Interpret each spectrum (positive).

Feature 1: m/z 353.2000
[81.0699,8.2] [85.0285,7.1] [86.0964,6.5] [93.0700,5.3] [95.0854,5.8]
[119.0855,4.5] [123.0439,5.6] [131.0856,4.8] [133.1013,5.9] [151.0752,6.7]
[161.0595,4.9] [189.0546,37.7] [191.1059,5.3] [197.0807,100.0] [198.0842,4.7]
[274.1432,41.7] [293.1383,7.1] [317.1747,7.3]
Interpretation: By mass alone: 133.1013 C10H13+, 95.0854 C7H11+, 93.0700 C7H9+, 86.0964 C5H12N+, 85.0285 C4H5O2+, 81.0699 C6H9+. Formula: undetermined. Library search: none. Elutes at 4.0 min.

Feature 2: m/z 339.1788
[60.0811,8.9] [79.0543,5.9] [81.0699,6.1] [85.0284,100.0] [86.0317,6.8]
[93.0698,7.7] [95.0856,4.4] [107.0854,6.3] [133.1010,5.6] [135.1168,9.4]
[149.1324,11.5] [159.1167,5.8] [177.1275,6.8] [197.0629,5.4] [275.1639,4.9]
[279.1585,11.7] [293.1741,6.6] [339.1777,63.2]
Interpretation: Ion formula probably C16H28NaO6+. (p = 0.63). Elutes at 4.2 min.
Annotated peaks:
- m/z 339.1777 precursor
- m/z 279.1585 C16H23O4+
- m/z 177.1275 C12H17O+
- m/z 159.1167 C12H15+
- m/z 149.1324 C11H17+
- m/z 135.1168 C10H15+
- m/z 133.1010 C10H13+
- m/z 107.0854 C8H11+
- m/z 95.0856 C7H11+
- m/z 93.0698 C7H9+
- m/z 85.0284 C4H5O2+
- m/z 81.0699 C6H9+
- m/z 79.0543 C6H7+

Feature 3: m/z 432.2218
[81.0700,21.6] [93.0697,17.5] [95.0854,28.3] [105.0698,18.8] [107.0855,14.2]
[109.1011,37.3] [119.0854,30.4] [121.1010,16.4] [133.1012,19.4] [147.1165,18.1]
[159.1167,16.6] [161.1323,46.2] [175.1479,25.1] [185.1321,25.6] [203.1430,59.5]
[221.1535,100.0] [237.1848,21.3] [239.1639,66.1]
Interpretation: Ion C20H34NO9+, likely [M+NH4]+ of C20H30O9; structure open. (p = 0.81). Elutes at 4.0 min.
Annotated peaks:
- m/z 239.1639 C14H23O3+
- m/z 237.1848 C15H25O2+
- m/z 221.1535 C14H21O2+
- m/z 203.1430 C14H19O+
- m/z 185.1321 C14H17+
- m/z 175.1479 C13H19+
- m/z 161.1323 C12H17+
- m/z 159.1167 C12H15+
- m/z 147.1165 C11H15+
- m/z 133.1012 C10H13+
- m/z 121.1010 C9H13+
- m/z 119.0854 C9H11+
- m/z 109.1011 C8H13+
- m/z 107.0855 C8H11+
- m/z 105.0698 C8H9+
- m/z 95.0854 C7H11+
- m/z 93.0697 C7H9+
- m/z 81.0700 C6H9+

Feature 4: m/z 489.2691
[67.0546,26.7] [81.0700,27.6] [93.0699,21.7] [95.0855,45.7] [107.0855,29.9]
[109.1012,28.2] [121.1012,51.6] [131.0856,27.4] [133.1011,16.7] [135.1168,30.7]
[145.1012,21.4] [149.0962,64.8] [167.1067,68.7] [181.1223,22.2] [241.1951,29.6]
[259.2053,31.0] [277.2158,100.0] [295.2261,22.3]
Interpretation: Ion C24H41O10+, likely [M+H]+ of C24H40O10; structure open. Class: Fatty Acyls. (p = 0.80). Elutes at 3.9 min.
Annotated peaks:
- m/z 295.2261 C18H31O3+
- m/z 277.2158 C18H29O2+
- m/z 259.2053 C18H27O+
- m/z 241.1951 C18H25+
- m/z 181.1223 C11H17O2+
- m/z 167.1067 C10H15O2+
- m/z 149.0962 C10H13O+
- m/z 145.1012 C11H13+
- m/z 135.1168 C10H15+
- m/z 133.1011 C10H13+
- m/z 131.0856 C10H11+
- m/z 121.1012 C9H13+
- m/z 109.1012 C8H13+
- m/z 107.0855 C8H11+
- m/z 95.0855 C7H11+
- m/z 93.0699 C7H9+
- m/z 81.0700 C6H9+
- m/z 67.0546 C5H7+

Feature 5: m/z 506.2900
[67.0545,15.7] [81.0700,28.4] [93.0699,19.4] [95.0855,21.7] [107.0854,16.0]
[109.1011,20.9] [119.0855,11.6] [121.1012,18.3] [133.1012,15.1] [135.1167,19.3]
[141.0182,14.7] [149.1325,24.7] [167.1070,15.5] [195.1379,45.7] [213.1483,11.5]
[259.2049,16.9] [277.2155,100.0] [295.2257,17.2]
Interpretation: Candidate ion formulas, none certain: C31H40NO5+ (score 0.77, explains 100%). Assuming C31H40NO5+: assigned ions: 295.2257 C18H31O3+, 277.2155 C18H29O2+, 259.2049 C18H27O+, 213.1483 C12H21O3+, 195.1379 C12H19O2+, 167.1070 C10H15O2+, 149.1325 C11H17+, 141.0182 C6H5O4+, 135.1167 C10H15+, 133.1012 C10H13+, 121.1012 C9H13+, 119.0855 C9H11+, 109.1011 C8H13+, 107.0854 C8H11+, 95.0855 C7H11+, 93.0699 C7H9+, 81.0700 C6H9+, 67.0545 C5H7+. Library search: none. Elutes at 4.1 min.

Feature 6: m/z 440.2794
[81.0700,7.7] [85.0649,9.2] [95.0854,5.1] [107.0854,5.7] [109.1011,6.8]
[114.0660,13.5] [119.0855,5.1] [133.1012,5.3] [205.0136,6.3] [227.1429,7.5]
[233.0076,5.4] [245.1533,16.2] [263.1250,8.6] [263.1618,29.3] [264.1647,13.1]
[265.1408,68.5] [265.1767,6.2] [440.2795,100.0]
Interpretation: By mass alone: 133.1012 C10H13+, 119.0855 C9H11+, 114.0660 C4H8N3O+, 109.1011 C8H13+, 107.0854 C8H11+, 95.0854 C7H11+, 85.0649 C5H9O+, 81.0700 C6H9+. Formula: undetermined. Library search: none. Elutes at 4.0 min.

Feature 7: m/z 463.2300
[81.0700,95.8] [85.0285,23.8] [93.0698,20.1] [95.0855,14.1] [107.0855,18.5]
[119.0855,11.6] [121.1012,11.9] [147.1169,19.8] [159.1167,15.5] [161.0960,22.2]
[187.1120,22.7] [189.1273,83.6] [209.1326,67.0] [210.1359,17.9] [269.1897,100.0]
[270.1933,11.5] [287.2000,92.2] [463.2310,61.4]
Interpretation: Ion C25H35O8+, likely [M+H]+ of C25H34O8; structure open. (p = 0.75). Elutes at 4.0 min.
Annotated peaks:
- m/z 463.2310 precursor
- m/z 287.2000 C19H27O2+
- m/z 269.1897 C19H25O+
- m/z 209.1326 C16H17+
- m/z 189.1273 C13H17O+
- m/z 187.1120 C13H15O+
- m/z 161.0960 C11H13O+
- m/z 159.1167 C12H15+
- m/z 147.1169 C11H15+
- m/z 121.1012 C9H13+
- m/z 119.0855 C9H11+
- m/z 107.0855 C8H11+
- m/z 95.0855 C7H11+
- m/z 93.0698 C7H9+
- m/z 85.0285 C4H5O2+
- m/z 81.0700 C6H9+
Structure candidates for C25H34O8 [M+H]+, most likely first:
- 6-dehydrotestosterone 17-glucosiduronic acid, CC12CCC(=O)C=C1C=CC1C2CCC2(C)C(OC3OC(C(=O)O)C(O)C(O)C3O)CCC12: 7%
- CC12CCC3C(CC=C4C=C(OC5OC(C(=O)O)C(O)C(O)C5O)CCC43C)C1CCC2=O: 5%
- other: 88%

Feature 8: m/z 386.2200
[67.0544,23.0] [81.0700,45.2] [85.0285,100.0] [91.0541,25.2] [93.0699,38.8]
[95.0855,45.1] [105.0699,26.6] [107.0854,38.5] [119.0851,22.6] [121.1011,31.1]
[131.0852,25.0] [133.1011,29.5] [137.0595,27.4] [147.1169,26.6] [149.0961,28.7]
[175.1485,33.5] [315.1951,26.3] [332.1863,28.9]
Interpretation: By mass alone: 147.1169 C11H15+, 133.1011 C10H13+, 131.0852 C10H11+, 121.1011 C9H13+, 119.0851 C9H11+, 107.0854 C8H11+, 105.0699 C8H9+, 95.0855 C7H11+, 93.0699 C7H9+, 91.0541 C7H7+, 85.0285 C4H5O2+, 81.0700 C6H9+, 67.0544 C5H7+. Formula: undetermined. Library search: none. Elutes at 4.0 min.

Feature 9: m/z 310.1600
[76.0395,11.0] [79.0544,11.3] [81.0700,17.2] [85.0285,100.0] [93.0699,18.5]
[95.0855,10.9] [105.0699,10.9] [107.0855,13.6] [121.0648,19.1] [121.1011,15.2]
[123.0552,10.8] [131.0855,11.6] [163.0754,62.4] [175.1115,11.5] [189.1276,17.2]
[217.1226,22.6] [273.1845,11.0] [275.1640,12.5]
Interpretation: By mass alone: 131.0855 C10H11+, 121.1011 C9H13+, 107.0855 C8H11+, 105.0699 C8H9+, 95.0855 C7H11+, 93.0699 C7H9+, 85.0285 C4H5O2+, 81.0700 C6H9+, 79.0544 C6H7+, 76.0395 C2H6NO2+. Formula: undetermined. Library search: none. Elutes at 4.1 min.

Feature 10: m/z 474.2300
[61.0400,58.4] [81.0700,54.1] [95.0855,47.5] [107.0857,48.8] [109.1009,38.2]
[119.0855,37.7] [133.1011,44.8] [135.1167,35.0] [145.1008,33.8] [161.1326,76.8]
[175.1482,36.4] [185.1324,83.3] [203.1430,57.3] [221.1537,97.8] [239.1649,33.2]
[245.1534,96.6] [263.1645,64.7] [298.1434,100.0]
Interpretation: Ion C22H36NO10+, likely [M+NH4]+ of C22H32O10; structure open. (p = 0.91). Elutes at 4.1 min.
Annotated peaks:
- m/z 263.1645 C16H23O3+
- m/z 245.1534 C16H21O2+
- m/z 239.1649 C14H23O3+
- m/z 221.1537 C14H21O2+
- m/z 203.1430 C14H19O+
- m/z 185.1324 C14H17+
- m/z 175.1482 C13H19+
- m/z 161.1326 C12H17+
- m/z 145.1008 C11H13+
- m/z 135.1167 C10H15+
- m/z 133.1011 C10H13+
- m/z 119.0855 C9H11+
- m/z 109.1009 C8H13+
- m/z 107.0857 C8H11+
- m/z 95.0855 C7H11+
- m/z 81.0700 C6H9+

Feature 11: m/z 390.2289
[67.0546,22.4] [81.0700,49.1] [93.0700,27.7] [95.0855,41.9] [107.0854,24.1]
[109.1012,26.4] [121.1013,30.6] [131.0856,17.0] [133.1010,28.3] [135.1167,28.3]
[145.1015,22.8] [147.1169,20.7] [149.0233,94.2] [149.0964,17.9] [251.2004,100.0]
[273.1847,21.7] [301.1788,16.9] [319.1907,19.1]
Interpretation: By mass alone: 149.0964 C10H13O+, 147.1169 C11H15+, 145.1015 C11H13+, 135.1167 C10H15+, 133.1010 C10H13+, 131.0856 C10H11+, 121.1013 C9H13+, 109.1012 C8H13+, 107.0854 C8H11+, 95.0855 C7H11+, 93.0700 C7H9+, 81.0700 C6H9+, 67.0546 C5H7+. Candidate ion formulas, none certain: C22H32NO5+ (score 0.30, explains 100%). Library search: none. Elutes at 4.1 min.

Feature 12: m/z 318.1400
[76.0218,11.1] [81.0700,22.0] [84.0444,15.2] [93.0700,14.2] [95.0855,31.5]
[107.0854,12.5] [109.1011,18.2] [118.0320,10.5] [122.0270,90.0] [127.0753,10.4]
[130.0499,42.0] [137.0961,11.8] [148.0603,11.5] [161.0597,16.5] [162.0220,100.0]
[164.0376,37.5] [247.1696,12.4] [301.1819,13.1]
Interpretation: By mass alone: 109.1011 C8H13+, 107.0854 C8H11+, 95.0855 C7H11+, 93.0700 C7H9+, 84.0444 C4H6NO+, 81.0700 C6H9+. Formula: undetermined. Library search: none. Elutes at 4.1 min.

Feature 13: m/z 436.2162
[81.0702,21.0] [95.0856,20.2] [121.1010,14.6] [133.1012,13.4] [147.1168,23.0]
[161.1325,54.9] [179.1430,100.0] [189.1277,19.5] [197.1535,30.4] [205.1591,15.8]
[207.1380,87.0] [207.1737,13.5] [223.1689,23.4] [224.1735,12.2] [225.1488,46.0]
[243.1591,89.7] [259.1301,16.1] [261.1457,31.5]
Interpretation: By mass alone: 161.1325 C12H17+, 147.1168 C11H15+, 133.1012 C10H13+, 121.1010 C9H13+, 95.0856 C7H11+, 81.0702 C6H9+. Formula: undetermined. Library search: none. Elutes at 3.9 min.

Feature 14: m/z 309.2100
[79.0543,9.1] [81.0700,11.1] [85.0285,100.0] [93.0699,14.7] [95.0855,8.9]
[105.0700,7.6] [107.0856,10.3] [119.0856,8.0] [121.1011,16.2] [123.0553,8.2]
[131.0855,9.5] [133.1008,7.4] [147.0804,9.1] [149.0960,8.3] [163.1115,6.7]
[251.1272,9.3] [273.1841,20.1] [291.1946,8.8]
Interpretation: By mass alone: 133.1008 C10H13+, 131.0855 C10H11+, 121.1011 C9H13+, 119.0856 C9H11+, 107.0856 C8H11+, 105.0700 C8H9+, 95.0855 C7H11+, 93.0699 C7H9+, 85.0285 C4H5O2+, 81.0700 C6H9+, 79.0543 C6H7+. Formula: undetermined. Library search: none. Elutes at 4.0 min.

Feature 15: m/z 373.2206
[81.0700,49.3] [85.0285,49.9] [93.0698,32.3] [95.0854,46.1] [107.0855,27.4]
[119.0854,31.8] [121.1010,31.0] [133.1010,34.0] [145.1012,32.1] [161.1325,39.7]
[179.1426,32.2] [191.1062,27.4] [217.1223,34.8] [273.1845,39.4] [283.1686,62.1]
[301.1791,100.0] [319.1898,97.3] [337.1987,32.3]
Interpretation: Mass differences fit 2 H2O to 337.1987, 3 H2O to 319.1898. By mass alone: 161.1325 C12H17+, 145.1012 C11H13+, 133.1010 C10H13+, 121.1010 C9H13+, 119.0854 C9H11+, 107.0855 C8H11+, 95.0854 C7H11+, 93.0698 C7H9+, 85.0285 C4H5O2+, 81.0700 C6H9+. Candidate ion formulas, none certain: C19H33O7+ (score 0.43, explains 91%). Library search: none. Elutes at 4.0 min.

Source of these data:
Species: Homo sapiens
MS platform: Q Exactive
Preparation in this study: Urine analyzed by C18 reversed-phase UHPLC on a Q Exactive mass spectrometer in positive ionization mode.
Sample metadata: clinical group: type 1 diabetes; method: C18 RP-UHPLC positive mode, Q Exactive; material: urine
Dataset: SEED Grants - - Urine
Tags: GNPS, Urine, SEED Grants, Metabolomics
Repository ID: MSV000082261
